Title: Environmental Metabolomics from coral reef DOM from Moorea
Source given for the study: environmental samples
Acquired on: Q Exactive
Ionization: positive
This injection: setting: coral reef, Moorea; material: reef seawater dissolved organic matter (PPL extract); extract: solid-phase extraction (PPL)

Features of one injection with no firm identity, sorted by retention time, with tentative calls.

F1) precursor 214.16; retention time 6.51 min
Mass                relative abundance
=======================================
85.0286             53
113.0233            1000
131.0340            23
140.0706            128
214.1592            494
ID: No confident match or formula.

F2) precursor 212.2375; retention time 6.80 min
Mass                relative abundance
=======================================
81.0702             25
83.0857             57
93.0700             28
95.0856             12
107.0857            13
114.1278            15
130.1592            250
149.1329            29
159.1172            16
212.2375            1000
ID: Low-mass fragments fit 130.1592 C8H20N+, 114.1278 C7H16N+, 83.0857 C6H11+.

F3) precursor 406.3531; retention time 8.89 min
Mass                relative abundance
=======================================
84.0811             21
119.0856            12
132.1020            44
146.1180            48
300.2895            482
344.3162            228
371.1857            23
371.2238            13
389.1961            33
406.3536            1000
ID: Low-mass fragments fit 146.1180 C7H16NO2+, 132.1020 C6H14NO2+.
